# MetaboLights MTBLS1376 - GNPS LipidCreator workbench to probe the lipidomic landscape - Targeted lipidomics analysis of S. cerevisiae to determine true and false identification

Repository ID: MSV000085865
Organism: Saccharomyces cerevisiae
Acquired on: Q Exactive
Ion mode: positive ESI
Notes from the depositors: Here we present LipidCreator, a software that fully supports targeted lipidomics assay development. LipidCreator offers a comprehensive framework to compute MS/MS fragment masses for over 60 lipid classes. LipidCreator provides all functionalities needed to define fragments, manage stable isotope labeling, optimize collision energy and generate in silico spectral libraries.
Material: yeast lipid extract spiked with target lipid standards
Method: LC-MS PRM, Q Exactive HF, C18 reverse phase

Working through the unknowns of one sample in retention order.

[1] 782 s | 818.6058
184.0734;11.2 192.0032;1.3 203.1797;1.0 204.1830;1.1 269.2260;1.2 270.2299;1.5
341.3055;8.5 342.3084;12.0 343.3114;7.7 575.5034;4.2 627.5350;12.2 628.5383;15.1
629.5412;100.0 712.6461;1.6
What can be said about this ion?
Fragments: 627.5350 C41H71O4+, 575.5034 C37H67O4+, 341.3055 C21H41O3+. Likely formula C48H86NO8P ([M+H-H2O]+, ion C48H85NO7P+). Estimated probability 0.73.

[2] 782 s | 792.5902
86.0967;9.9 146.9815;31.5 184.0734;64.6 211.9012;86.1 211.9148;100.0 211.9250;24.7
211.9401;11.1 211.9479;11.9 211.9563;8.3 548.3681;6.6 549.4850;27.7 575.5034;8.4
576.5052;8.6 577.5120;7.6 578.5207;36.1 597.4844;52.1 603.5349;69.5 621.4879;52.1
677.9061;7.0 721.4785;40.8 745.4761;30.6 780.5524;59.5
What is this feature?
Fragment formulas: 603.5349 C39H71O4+, 597.4844 C32H70O7P+, 575.5034 C37H67O4+, 86.0967 C5H12N+. Tentative composition C46H83NO7P+. Much of the strong signal is not assigned to this ion.

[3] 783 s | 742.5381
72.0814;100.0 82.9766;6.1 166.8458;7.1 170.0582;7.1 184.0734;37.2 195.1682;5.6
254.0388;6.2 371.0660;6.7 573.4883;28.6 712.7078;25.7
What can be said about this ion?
Assigned ions: 573.4883 C37H65O4+, 170.0582 C4H13NO4P+, 72.0814 C4H10N+. Tentative composition C41H77NO8P+. Likely class: Glycerophospholipids. Estimated probability 0.71.

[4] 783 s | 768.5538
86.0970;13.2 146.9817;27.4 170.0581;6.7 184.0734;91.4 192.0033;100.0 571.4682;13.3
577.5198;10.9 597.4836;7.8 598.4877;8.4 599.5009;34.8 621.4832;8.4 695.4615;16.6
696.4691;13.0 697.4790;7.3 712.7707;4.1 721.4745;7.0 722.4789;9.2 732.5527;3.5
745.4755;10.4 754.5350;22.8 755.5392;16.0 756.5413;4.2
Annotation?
Ion formula C43H79NO8P+; adduct and structure open. Likely class: Glycerophospholipids. A better scan would help confirm this. Estimated probability 0.97.

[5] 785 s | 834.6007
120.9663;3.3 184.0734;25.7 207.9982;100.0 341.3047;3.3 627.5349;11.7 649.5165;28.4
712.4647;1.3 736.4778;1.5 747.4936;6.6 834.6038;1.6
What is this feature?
Assigned ions: 649.5165 C36H74O7P+, 627.5349 C41H71O4+. Tentative composition C48H85NO8P+.

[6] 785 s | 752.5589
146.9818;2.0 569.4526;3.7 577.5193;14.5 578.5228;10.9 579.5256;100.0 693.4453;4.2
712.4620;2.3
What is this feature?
Tentative composition C43H79NO7P+.

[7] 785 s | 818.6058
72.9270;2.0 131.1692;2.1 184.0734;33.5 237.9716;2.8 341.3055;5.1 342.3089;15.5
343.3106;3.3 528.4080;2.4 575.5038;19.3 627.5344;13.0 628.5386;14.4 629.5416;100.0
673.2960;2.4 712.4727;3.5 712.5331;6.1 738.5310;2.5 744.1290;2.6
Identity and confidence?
Assigned ions: 627.5344 C41H71O4+, 575.5038 C37H67O4+. Likely formula C48H86NO8P ([M+H-H2O]+, ion C48H85NO7P+). Estimated probability 0.72.

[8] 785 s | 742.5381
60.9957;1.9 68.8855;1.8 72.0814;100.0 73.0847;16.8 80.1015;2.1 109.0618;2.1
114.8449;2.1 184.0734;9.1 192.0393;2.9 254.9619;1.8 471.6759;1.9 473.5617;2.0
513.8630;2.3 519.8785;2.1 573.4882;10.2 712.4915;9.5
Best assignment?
Main product ions: 712.4915 C39H71NO8P+, 573.4882 C37H65O4+, 72.0814 C4H10N+. Tentative composition C41H77NO8P+. Likely class: Glycerophospholipids. Estimated probability 0.71.
